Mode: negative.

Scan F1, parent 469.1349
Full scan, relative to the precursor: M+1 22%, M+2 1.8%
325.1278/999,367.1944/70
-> Ion formula probably C21H25O12-. It comes off at 2807 s. Energy setting: 35.

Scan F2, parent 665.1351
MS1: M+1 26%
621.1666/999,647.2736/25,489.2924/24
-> Ion formula probably C29H29O18-. This scan alone may not settle the call. Much of the strong signal is not assigned to this ion. It comes off at 2809 s. Energy setting: 35.

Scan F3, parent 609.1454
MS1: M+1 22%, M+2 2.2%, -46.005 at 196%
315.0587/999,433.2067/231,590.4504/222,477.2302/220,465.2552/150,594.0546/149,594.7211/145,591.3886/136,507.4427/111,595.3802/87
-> Ion formula probably C27H29O16-. Much of the strong signal is not assigned to this ion. It comes off at 2809 s. Energy setting: 35.

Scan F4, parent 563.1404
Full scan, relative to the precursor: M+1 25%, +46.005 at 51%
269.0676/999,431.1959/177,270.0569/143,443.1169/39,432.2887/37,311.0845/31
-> Ion formula C26H27O14-; adduct and structure open. This scan alone may not settle the call. Confidence 0.97. It comes off at 2809 s. Energy setting: 35.
Peak assignments: m/z 269.0676 C12H13O7-
Chance of each structure for C26H28O14 [M-H]-: 23% Apiin, O=c1cc(-c2ccc(O)cc2)oc2cc(OC3OC(CO)C(O)C(O)C3OC3OCC(O)(CO)C3O)cc(O)c12 | 6% O=c1cc(-c2ccc(O)cc2)oc2cc(OC3OC(CO)C(OC4OCC(O)(CO)C4O)C(O)C3O)cc(O)c12 | 4% O=c1cc(-c2ccc(OC3OC(CO)C(OC4OC(CO)C(O)C4O)C(O)C3O)cc2)oc2cc(O)cc(O)c12 | 4% O=c1cc(OC2OC(CO)C(O)C(O)C2OC2OCC(O)(CO)C2O)cc2oc(-c3ccc(O)cc3)cc(O)c1-2 | 4% O=c1cc(-c2ccc(O)cc2)oc2cc(OC3OC(CO)C(O)C(O)C3OC3OCC(O)C(O)C3O)cc(O)c12 | 59% not listed

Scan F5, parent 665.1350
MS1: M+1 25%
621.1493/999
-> Ion formula probably C29H29O18-. It comes off at 2811 s. Energy setting: 35.

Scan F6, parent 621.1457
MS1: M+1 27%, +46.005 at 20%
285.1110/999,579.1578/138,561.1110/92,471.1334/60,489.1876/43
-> Ion formula probably C28H29O16-. This scan alone may not settle the call. It comes off at 2813 s. Energy setting: 35.

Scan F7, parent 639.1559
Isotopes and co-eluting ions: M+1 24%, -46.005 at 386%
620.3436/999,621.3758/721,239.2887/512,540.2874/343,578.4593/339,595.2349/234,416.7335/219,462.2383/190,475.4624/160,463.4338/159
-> Ion formula probably C28H31O17-. Much of the strong signal is not assigned to this ion. It comes off at 2815 s. Energy setting: 35.

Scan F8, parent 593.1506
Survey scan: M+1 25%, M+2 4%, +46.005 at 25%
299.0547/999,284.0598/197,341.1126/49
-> Ion formula probably C27H29O15-. It comes off at 2819 s. Energy setting: 35.

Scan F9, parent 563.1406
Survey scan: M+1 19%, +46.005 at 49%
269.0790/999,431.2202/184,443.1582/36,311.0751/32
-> Ion formula C26H27O14-; adduct and structure open. This scan alone may not settle the call. Much of the strong signal is not assigned to this ion. It comes off at 2836 s. Energy setting: 35.

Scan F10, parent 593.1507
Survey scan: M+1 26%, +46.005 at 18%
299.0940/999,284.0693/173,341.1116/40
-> Ion C27H29O15-, likely [M+HCOO]- of C26H28O13; structure open. It comes off at 2840 s. Energy setting: 35.

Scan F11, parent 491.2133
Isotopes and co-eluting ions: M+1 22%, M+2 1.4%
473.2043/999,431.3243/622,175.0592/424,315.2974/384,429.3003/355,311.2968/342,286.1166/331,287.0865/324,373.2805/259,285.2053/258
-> Ion formula probably C22H35O12-. This scan alone may not settle the call. Much of the strong signal is not assigned to this ion. It comes off at 2840 s. Energy setting: 35.

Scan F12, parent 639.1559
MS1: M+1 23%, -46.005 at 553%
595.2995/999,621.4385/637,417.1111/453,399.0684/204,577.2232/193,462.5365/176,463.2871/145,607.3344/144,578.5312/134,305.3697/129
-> Ion formula probably C28H31O17-. Much of the strong signal is not assigned to this ion. It comes off at 2840 s. Energy setting: 35.

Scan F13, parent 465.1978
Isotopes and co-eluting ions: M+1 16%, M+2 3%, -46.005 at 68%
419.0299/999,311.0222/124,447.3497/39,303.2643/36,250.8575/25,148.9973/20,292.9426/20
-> Ion formula probably C20H33O12-. This scan alone may not settle the call. Much of the strong signal is not assigned to this ion. It comes off at 2840 s. Energy setting: 35.

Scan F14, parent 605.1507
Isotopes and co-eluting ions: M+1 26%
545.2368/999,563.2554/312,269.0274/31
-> Ion formula probably C28H29O15-. This scan alone may not settle the call. Much of the strong signal is not assigned to this ion. It comes off at 2844 s. Energy setting: 35.

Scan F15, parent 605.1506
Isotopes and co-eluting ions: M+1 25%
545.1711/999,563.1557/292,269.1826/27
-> Ion formula probably C28H29O15-. This scan alone may not settle the call. It comes off at 2845 s. Energy setting: 35.

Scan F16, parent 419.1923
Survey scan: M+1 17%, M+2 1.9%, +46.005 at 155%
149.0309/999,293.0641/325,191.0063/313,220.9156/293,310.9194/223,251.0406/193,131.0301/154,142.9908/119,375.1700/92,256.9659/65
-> Ion formula probably C19H31O10-. Another ion of the same compound would help confirm this. It comes off at 2846 s. Energy setting: 35.

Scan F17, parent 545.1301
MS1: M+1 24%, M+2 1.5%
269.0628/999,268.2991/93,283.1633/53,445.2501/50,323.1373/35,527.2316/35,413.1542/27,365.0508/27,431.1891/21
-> Ion formula probably C26H25O13-. Another ion of the same compound would help confirm this. It comes off at 2852 s. Energy setting: 35.

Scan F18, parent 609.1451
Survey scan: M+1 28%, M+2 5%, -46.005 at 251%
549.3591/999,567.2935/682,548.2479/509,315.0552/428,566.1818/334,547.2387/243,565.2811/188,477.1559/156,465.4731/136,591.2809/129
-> Ion formula probably C27H29O16-. Much of the strong signal is not assigned to this ion. It comes off at 2857 s. Energy setting: 35.

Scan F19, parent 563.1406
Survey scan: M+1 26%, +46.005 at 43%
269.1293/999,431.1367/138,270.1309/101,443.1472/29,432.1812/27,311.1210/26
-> Ion formula probably C26H27O14-. Another ion of the same compound would help confirm this. Much of the strong signal is not assigned to this ion. It comes off at 2863 s. Energy setting: 35.

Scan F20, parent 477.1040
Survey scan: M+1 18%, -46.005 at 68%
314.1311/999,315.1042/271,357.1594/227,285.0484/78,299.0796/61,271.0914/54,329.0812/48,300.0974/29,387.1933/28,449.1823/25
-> Ion formula probably C22H21O12-. This scan alone may not settle the call. Much of the strong signal is not assigned to this ion. It comes off at 2863 s. Energy setting: 35.

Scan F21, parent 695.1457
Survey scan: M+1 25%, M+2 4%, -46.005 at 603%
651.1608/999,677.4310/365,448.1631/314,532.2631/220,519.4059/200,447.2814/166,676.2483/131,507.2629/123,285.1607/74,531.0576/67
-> Ion formula probably C30H31O19-. It comes off at 2864 s. Energy setting: 35.

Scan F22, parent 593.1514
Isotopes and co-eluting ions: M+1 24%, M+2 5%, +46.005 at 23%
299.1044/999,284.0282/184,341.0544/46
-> Ion formula probably C27H29O15-. This scan alone may not settle the call. Much of the strong signal is not assigned to this ion. It comes off at 2864 s. Energy setting: 35.

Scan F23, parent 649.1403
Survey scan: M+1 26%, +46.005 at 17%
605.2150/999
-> Ion formula probably C29H29O17-. Another ion of the same compound would help confirm this. Much of the strong signal is not assigned to this ion. It comes off at 2866 s. Energy setting: 35.

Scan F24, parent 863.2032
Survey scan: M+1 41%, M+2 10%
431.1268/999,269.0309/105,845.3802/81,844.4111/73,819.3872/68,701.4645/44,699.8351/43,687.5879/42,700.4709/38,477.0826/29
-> Ion formula probably C42H39O20-. It comes off at 2872 s. Energy setting: 35.

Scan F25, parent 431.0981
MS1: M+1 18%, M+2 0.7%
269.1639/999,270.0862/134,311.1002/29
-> Ion formula C21H19O10-; adduct and structure open. This scan alone may not settle the call. Much of the strong signal is not assigned to this ion. It comes off at 2873 s. Energy setting: 35.

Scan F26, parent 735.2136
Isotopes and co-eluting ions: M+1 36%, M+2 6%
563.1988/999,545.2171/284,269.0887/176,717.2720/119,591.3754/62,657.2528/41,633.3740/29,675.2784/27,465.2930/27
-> Formula candidates: C34H39O18- 0.88. Top candidate: [M-H]- of C34H40O18. If C34H39O18-: fragment formulas: 545.2171 C32H33O8-, 269.0887 C9H17O9-. It comes off at 2879 s. Energy setting: 35.

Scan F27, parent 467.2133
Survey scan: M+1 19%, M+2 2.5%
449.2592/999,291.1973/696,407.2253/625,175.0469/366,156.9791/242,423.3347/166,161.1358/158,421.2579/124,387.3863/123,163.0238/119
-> Ion formula probably C20H35O12-. This scan alone may not settle the call. It comes off at 2883 s. Energy setting: 35.

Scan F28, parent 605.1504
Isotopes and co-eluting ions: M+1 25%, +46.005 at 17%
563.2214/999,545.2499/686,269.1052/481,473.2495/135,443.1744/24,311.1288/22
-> Ion formula probably C28H29O15-. This scan alone may not settle the call. Much of the strong signal is not assigned to this ion. It comes off at 2891 s. Energy setting: 35.

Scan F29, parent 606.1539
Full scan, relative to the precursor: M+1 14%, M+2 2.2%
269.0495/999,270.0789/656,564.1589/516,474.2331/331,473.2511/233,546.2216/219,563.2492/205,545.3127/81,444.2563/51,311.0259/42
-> Ion formula probably C28H29O15-. What was isolated is the M+1 isotope of that ion. It comes off at 2897 s. Energy setting: 35.

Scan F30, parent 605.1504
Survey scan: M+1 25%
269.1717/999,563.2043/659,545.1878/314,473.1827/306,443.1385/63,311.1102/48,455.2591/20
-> Ion formula probably C28H29O15-. This scan alone may not settle the call. Much of the strong signal is not assigned to this ion. It comes off at 2922 s. Energy setting: 35.

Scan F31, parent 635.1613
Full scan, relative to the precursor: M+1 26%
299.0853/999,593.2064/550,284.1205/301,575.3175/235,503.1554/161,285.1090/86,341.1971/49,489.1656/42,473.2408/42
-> Ion formula probably C29H31O16-. Confidence 0.69. It comes off at 2935 s. Energy setting: 35.
Peak assignments: m/z 503.1554 C25H27O11- | m/z 284.1205 C21H16O-•

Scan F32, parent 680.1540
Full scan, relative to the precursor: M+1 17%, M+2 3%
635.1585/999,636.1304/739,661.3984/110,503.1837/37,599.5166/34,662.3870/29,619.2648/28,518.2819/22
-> Ion formula probably C30H31O18-. What was isolated is the M+1 isotope of that ion. It comes off at 2936 s. Energy setting: 35.

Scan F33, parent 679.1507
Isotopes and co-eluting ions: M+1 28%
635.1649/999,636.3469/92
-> Ion formula C30H31O18-; adduct and structure open. It comes off at 2938 s. Energy setting: 35.

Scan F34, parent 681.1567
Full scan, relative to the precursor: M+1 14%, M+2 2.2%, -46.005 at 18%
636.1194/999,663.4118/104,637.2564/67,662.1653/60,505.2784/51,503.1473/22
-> Ion formula probably C30H31O18-. What was isolated is the M+2 isotope of that ion. It comes off at 2944 s. Energy setting: 35.

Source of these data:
Listed for the study as a whole: Petroselinum crispum, blank sample
MS platform: LTQ-FT (Thermo Fisher Scientific)
Sample: cultivar: Paramount; organism: Petroselinum crispum; tissue: shoot; treatment: greenhouse grown
Study: LC-MS analysis of parsley
